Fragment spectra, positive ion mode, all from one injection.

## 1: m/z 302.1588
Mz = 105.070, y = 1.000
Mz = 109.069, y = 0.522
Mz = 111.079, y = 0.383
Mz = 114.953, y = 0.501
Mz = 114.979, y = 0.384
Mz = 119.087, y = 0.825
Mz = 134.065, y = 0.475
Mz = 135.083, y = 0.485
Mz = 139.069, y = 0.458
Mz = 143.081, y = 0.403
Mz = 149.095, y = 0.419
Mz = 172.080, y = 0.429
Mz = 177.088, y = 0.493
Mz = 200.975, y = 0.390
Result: Fragments with one fitting formula: 105.070 C8H9+. It comes off at 295 s.

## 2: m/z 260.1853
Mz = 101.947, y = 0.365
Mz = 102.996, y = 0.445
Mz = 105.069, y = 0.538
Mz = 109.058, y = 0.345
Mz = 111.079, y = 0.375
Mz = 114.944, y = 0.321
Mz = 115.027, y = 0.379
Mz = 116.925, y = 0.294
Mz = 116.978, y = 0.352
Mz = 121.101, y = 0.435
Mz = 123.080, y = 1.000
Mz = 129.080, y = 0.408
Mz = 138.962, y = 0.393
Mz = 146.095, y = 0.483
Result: Unknown. It comes off at 297 s.

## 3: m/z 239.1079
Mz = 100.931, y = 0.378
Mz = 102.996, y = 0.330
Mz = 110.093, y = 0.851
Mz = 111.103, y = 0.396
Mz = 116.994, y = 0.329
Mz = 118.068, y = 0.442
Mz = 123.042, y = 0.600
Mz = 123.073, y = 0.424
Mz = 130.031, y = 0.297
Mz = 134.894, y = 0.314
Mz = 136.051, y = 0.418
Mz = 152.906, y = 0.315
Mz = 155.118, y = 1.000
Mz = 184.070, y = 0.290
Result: Unknown. It comes off at 316 s.

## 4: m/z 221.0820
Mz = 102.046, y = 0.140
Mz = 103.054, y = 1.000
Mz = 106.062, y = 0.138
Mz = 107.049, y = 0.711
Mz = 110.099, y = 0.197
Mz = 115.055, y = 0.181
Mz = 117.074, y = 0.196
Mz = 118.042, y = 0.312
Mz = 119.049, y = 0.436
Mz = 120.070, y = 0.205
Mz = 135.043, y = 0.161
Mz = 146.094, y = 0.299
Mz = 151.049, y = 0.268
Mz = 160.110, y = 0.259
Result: Fragments with one fitting formula: 107.049 C7H7O+, 103.054 C8H7+. It comes off at 333 s.

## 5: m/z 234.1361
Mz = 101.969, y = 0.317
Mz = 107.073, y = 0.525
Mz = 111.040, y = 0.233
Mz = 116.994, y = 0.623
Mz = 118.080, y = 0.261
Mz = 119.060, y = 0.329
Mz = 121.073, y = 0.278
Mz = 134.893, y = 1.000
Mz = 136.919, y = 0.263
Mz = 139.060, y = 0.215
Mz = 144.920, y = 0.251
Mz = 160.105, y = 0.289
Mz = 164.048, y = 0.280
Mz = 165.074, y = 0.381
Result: Fragments with one fitting formula: 119.060 C7H7N2+. It comes off at 344 s.

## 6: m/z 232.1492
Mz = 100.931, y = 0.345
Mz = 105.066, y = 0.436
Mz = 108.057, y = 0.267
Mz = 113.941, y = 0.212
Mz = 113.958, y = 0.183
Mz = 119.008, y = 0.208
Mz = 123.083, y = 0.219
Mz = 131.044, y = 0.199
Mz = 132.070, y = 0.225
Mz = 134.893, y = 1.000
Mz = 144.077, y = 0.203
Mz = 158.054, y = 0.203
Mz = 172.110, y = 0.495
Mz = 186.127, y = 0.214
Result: No confident match or formula. It comes off at 347 s.

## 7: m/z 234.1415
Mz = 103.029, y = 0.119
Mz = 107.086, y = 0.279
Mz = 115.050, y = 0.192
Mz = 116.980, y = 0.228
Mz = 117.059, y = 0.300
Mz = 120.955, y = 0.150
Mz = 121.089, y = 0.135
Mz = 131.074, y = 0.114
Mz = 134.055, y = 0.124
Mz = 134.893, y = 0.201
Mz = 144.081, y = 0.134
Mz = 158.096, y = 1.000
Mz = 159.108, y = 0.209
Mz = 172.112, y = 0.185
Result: No confident match or formula. It comes off at 358 s.

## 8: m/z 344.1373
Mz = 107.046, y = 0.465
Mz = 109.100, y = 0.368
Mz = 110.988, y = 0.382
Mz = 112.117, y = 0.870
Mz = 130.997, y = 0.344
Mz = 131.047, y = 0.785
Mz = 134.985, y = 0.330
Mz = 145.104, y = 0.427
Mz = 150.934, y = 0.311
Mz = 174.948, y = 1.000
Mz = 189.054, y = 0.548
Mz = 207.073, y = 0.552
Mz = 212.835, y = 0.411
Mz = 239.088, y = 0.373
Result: Unassigned. It comes off at 367 s.

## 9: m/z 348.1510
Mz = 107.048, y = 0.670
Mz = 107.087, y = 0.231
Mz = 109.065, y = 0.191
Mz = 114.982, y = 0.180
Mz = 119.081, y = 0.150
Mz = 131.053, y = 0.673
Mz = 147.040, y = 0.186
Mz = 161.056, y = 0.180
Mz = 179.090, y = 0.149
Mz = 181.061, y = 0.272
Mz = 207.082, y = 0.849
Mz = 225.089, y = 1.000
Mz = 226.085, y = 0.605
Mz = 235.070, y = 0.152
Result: Fragments with one fitting formula: 119.081 C4H11N2O2+, 109.065 C7H9O+. It comes off at 369 s.

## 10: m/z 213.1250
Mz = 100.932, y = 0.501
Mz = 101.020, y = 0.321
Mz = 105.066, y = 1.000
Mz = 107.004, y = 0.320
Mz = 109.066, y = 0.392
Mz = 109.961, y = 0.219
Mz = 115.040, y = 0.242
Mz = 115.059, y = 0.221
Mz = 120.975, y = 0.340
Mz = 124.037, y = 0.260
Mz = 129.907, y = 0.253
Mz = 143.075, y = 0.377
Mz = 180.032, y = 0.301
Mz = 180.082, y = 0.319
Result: Fragments with one fitting formula: 105.066 C3H9N2O2+. It comes off at 371 s.

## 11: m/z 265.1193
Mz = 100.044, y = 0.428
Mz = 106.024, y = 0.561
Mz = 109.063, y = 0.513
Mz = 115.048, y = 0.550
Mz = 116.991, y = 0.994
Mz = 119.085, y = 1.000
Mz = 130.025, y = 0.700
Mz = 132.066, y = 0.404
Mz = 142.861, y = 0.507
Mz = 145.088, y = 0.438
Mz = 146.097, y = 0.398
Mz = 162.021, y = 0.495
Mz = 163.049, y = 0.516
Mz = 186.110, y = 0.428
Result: Fragments with one fitting formula: 146.097 C10H12N+, 132.066 C5H10NO3+. It comes off at 397 s.

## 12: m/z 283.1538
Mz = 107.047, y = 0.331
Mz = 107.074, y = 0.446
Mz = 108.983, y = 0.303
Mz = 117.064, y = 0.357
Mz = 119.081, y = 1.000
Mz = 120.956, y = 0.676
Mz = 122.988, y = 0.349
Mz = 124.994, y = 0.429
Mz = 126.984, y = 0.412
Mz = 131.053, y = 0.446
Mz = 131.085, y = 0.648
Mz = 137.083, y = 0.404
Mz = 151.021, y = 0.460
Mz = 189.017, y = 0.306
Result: Ion formula probably C15H23O5+. This scan alone may not settle the call. Much of the strong signal is not assigned to this ion. It comes off at 414 s.

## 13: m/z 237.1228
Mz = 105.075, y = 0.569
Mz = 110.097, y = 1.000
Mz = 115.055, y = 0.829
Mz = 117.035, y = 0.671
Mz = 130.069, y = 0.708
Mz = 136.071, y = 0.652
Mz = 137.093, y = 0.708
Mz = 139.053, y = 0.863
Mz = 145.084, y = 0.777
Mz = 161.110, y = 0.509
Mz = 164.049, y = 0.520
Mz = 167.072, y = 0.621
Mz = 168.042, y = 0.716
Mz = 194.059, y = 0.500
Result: Fragments with one fitting formula: 115.055 C9H7+. It comes off at 423 s.

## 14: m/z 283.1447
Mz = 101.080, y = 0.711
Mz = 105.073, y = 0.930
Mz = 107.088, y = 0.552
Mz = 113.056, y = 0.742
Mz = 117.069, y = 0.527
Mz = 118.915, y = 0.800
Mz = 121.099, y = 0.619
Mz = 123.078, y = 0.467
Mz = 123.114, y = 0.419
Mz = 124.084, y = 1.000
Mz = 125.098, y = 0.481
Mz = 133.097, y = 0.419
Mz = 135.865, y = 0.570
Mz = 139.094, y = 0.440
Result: Fragments with one fitting formula: 133.097 C5H13N2O2+. It comes off at 439 s.

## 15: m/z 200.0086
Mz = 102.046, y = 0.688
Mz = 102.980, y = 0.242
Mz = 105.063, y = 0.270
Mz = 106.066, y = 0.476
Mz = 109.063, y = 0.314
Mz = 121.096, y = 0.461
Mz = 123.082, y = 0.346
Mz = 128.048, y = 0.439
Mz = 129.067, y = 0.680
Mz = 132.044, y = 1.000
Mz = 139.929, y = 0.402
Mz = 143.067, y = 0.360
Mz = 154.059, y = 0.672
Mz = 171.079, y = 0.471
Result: Unknown. It comes off at 460 s.

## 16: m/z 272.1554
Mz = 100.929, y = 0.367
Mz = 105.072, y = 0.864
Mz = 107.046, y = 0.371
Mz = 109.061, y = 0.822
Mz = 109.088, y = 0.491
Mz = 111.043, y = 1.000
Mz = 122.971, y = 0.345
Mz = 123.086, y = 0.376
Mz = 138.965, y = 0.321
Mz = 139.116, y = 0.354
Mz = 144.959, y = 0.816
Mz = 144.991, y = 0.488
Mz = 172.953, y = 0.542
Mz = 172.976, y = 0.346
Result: No confident match or formula. It comes off at 478 s.

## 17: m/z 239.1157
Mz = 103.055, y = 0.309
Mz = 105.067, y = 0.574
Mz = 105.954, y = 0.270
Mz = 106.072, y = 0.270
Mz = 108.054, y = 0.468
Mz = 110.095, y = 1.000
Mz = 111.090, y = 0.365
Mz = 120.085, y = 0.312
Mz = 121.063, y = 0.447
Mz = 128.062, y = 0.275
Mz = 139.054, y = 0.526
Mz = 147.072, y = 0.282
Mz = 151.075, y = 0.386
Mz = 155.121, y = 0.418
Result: Fragments with one fitting formula: 103.055 C8H7+. It comes off at 491 s.

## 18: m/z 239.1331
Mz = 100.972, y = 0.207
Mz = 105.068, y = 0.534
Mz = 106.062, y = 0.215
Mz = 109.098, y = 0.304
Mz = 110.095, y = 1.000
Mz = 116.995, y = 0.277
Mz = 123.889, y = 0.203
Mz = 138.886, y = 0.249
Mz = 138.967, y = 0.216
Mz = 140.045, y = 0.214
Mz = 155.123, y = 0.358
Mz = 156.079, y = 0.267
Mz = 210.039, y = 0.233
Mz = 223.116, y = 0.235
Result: Unknown. It comes off at 504 s.

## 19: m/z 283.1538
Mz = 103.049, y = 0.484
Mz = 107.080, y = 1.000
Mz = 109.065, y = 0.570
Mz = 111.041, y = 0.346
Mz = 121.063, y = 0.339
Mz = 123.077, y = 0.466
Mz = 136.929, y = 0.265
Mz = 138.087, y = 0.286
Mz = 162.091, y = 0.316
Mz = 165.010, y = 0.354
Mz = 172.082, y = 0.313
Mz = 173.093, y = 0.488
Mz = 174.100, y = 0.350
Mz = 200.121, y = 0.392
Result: Ion formula probably C15H23O5+. This scan alone may not settle the call. Much of the strong signal is not assigned to this ion. It comes off at 521 s.

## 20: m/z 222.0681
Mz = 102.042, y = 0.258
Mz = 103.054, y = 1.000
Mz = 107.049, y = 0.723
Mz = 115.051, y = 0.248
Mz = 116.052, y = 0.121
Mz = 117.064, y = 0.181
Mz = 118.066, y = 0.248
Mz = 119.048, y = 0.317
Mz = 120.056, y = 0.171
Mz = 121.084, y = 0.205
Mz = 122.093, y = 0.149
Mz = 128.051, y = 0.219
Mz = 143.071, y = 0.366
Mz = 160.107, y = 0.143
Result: Fragments with one fitting formula: 118.066 C8H8N+. It comes off at 528 s.

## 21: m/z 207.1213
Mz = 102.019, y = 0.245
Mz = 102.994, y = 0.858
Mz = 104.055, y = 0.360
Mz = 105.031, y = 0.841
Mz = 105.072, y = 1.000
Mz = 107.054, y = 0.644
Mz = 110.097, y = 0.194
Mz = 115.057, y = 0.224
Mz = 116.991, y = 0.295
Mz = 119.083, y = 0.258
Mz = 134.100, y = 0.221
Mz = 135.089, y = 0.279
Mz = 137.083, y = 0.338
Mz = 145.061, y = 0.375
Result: No confident match or formula. It comes off at 533 s.

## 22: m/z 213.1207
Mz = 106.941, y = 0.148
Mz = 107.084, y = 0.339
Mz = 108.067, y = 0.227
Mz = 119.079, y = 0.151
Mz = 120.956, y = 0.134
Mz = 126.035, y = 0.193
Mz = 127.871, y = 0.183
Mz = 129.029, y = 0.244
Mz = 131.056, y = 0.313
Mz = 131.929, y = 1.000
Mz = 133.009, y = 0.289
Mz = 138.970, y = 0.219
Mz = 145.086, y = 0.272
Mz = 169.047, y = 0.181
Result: Fragments with one fitting formula: 145.086 C7H13O3+. It comes off at 541 s.

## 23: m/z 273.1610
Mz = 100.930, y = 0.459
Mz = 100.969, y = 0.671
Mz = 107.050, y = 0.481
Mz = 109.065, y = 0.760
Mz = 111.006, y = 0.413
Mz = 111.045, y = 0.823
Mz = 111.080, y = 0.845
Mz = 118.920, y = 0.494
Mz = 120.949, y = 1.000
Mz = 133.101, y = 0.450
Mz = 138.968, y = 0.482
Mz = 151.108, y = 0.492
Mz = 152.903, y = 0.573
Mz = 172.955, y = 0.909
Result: Fragments with one fitting formula: 151.108 C5H15N2O3+, 111.080 C7H11O+, 109.065 C7H9O+. It comes off at 542 s.

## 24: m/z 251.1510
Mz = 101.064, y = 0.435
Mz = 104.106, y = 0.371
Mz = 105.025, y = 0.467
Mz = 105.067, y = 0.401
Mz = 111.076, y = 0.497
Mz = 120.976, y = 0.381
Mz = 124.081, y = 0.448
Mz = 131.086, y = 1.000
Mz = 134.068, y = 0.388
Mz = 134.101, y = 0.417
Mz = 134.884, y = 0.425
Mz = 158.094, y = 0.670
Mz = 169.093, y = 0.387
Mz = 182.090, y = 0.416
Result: Fragments with one fitting formula: 131.086 C10H11+. It comes off at 548 s.

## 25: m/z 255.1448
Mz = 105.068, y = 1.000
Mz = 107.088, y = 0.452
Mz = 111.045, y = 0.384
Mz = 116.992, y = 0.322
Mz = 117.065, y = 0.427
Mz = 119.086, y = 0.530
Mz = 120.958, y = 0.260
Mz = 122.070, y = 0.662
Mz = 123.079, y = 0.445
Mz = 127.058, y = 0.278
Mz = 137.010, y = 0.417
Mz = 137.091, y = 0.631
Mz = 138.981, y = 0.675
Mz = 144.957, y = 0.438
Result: Not annotated. It comes off at 550 s.

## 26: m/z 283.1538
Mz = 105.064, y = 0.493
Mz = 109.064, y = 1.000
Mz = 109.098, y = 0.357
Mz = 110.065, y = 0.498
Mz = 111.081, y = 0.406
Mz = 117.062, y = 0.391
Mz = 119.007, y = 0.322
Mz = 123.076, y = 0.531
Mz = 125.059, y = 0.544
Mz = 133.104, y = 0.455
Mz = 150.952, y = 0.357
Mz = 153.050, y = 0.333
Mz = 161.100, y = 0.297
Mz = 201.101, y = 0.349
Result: Ion formula probably C15H23O5+. This scan alone may not settle the call. Much of the strong signal is not assigned to this ion. It comes off at 555 s.

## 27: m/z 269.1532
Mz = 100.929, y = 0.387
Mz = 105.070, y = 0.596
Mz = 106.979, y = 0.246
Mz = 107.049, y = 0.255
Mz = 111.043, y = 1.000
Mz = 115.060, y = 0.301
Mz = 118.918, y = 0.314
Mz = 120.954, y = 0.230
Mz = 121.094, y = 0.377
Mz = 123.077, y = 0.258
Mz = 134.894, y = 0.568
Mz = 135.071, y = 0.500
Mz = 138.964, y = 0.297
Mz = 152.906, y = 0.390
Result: Fragments with one fitting formula: 107.049 C7H7O+, 105.070 C8H9+. It comes off at 565 s.

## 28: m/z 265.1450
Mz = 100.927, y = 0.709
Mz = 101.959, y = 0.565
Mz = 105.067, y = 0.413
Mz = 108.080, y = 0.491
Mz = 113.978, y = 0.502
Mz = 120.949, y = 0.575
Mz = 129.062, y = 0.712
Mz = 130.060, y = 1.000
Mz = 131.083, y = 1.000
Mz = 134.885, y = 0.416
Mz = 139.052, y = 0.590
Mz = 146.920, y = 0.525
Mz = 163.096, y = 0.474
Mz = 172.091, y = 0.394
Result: Unassigned. It comes off at 586 s.

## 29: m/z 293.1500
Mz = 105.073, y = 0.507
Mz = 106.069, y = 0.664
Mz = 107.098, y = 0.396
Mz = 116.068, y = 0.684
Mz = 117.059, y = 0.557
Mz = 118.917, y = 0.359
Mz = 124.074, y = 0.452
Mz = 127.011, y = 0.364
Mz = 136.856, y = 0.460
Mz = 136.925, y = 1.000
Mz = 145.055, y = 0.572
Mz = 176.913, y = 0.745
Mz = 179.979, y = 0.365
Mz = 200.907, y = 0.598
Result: No confident match or formula. It comes off at 592 s.

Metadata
Listed for the study as a whole: rat, mouse
Mass spectrometer: 6530 QTOF/MS
Preparation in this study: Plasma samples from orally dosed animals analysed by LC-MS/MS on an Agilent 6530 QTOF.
Time: 1 h
Material: plasma
Dataset: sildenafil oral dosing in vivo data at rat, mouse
